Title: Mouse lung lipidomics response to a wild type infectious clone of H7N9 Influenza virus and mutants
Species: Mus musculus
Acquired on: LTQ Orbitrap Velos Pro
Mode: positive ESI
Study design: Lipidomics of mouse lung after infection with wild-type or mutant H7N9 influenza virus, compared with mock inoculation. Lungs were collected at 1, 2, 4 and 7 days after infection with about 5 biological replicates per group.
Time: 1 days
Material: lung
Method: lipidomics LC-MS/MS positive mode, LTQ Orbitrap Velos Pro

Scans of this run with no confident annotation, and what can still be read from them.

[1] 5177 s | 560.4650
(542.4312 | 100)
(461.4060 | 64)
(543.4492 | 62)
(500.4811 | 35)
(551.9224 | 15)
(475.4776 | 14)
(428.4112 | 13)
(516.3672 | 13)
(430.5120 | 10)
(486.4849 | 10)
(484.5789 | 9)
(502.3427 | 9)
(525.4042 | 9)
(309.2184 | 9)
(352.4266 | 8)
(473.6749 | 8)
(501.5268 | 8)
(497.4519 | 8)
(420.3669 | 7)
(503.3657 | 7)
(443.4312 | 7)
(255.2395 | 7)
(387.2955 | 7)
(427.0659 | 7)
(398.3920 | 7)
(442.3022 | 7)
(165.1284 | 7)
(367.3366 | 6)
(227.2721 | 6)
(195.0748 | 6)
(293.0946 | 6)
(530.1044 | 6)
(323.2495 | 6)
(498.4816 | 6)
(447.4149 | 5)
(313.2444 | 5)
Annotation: Ion formula probably C35H62NO4+. A better scan would help confirm this.

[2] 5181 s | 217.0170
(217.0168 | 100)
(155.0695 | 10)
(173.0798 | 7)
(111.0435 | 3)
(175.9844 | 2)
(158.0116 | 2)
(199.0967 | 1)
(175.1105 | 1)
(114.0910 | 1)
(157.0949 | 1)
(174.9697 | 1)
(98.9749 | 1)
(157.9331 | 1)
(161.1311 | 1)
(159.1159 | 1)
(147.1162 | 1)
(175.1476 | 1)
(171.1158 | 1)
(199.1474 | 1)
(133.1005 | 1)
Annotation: Losses from the precursor: C3H6 to 174.9697. By mass alone: 111.0435 C6H7O2+. No confident formula. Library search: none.

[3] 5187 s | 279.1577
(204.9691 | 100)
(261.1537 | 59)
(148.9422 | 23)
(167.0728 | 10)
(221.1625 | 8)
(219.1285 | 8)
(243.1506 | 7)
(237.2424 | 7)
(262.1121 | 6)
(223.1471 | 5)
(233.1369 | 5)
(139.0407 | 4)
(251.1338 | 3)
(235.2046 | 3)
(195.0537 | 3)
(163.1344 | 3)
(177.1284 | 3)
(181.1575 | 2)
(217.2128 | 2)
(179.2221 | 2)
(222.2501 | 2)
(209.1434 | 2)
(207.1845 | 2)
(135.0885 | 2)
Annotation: The ion is C16H23O4+. A better scan would help confirm this. Much of the strong signal is not assigned to this ion.

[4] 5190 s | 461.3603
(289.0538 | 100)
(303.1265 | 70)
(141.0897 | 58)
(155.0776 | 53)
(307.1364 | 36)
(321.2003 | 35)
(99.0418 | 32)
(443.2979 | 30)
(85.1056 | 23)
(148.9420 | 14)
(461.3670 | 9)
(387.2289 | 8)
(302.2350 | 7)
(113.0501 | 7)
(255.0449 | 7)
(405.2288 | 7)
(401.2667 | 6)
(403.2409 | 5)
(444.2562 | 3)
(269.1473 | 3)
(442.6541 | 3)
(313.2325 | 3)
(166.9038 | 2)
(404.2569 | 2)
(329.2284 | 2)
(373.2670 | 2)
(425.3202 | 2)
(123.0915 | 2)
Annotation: The ion is C29H49O4+. A better scan would help confirm this. Much of the strong signal is not assigned to this ion.

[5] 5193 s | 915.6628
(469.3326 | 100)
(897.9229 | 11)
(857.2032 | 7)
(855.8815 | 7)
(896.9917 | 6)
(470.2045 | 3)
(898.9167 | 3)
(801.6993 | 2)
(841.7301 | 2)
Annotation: Ion formula probably C56H92NaO8+. A better scan would help confirm this.

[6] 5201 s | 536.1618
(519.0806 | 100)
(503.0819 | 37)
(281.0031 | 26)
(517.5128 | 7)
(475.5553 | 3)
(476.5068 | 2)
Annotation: Reads as siloxane background ion. A better scan would help confirm this.

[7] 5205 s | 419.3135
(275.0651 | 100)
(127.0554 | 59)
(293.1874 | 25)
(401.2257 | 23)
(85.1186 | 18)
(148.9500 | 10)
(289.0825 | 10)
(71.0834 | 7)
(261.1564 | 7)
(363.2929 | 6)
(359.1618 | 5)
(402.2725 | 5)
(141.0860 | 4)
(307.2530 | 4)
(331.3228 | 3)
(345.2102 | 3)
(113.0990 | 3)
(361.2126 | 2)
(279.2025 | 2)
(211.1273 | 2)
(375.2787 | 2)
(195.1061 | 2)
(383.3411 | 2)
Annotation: Ion formula probably C26H43O4+. A better scan would help confirm this. Much of the strong signal is not assigned to this ion.

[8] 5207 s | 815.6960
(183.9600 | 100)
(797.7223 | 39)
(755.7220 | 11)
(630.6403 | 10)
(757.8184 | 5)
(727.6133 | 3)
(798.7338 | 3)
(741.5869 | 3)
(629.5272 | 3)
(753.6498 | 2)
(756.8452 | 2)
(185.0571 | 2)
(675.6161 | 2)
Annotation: Ion formula probably C47H96N2O6P+. Much of the strong signal is not assigned to this ion.

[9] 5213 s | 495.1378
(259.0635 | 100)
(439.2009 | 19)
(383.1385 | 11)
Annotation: Ranked ion formulas (unconfirmed): C20H28N2NaO9S+ (score 0.23, explains 78%). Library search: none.

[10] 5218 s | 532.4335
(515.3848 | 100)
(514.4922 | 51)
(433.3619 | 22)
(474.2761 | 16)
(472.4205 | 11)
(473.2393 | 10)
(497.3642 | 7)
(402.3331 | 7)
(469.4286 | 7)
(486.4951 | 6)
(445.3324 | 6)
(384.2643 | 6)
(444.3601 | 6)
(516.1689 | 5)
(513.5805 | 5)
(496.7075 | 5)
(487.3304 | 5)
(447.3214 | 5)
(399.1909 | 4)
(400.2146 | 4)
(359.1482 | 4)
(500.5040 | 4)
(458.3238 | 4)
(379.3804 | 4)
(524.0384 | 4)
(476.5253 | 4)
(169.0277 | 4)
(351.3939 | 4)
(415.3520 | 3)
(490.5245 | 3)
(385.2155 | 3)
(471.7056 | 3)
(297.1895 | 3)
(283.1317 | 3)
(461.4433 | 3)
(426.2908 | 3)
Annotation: Ion formula probably C33H58NO4+. A better scan would help confirm this. Much of the strong signal is not assigned to this ion.

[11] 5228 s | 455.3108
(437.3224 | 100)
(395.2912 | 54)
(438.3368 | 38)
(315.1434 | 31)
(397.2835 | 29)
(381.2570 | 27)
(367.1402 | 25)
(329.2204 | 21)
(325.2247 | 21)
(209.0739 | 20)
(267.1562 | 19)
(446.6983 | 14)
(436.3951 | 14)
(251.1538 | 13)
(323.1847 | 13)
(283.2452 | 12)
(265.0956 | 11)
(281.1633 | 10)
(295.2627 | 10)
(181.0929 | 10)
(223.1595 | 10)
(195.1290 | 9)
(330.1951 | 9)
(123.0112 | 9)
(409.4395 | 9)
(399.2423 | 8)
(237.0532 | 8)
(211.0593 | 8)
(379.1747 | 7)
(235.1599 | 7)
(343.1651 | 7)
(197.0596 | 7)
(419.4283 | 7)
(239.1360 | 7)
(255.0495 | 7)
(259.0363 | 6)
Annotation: Ion formula probably C27H44NaO4+.

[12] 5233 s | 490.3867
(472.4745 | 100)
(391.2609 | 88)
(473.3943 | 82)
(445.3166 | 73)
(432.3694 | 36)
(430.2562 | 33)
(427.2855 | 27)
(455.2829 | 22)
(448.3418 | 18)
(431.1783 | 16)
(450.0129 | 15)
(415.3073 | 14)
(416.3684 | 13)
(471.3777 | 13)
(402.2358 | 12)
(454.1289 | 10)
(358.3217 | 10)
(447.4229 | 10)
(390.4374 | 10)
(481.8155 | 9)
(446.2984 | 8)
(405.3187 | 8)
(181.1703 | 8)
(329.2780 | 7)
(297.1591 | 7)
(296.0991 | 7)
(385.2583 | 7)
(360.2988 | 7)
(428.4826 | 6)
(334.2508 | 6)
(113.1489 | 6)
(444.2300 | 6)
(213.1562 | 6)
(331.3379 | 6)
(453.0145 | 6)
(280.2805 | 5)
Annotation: Ion formula probably C30H52NO4+. Much of the strong signal is not assigned to this ion.

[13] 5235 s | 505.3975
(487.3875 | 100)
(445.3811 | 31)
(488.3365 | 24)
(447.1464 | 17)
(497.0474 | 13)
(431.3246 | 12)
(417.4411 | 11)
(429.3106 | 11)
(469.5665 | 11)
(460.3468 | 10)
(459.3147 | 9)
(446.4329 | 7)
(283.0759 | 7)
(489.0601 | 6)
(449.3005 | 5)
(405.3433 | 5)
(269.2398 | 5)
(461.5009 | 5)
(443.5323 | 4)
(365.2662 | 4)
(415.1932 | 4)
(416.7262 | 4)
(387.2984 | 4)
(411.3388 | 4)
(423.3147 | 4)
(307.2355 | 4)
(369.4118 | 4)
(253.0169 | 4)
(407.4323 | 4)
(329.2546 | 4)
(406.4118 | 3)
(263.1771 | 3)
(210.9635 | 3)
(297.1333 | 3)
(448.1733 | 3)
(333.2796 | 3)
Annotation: Ion formula probably C30H53N2O4+.

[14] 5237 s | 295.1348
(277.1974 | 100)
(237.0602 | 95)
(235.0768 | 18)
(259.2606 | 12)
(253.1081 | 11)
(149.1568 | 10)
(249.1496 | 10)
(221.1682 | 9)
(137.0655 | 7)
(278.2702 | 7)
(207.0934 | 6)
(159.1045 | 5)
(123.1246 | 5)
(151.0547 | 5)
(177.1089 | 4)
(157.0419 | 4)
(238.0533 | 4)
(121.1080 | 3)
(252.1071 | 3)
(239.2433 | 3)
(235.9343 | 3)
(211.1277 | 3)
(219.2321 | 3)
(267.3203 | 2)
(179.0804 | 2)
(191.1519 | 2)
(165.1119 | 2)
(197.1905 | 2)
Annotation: Reads as siloxane background ion. A better scan would help confirm this.

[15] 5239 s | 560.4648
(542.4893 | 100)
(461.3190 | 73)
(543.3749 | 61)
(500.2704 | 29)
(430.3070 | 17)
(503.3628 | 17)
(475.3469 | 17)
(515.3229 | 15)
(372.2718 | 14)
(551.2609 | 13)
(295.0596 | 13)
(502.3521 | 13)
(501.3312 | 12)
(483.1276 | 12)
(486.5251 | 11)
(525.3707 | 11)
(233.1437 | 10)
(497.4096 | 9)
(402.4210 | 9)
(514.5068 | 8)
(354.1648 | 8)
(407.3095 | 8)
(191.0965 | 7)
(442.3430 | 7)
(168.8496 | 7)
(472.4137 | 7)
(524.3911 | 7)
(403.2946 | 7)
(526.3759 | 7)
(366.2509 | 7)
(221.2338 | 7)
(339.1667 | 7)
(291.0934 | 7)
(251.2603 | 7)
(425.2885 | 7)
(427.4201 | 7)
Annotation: Ion formula probably C35H62NO4+. A better scan would help confirm this. Much of the strong signal is not assigned to this ion.

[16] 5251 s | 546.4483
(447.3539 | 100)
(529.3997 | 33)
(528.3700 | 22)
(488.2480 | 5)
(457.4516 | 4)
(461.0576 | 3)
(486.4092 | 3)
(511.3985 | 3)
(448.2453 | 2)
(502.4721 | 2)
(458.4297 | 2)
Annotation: Ion formula probably C34H60NO4+.
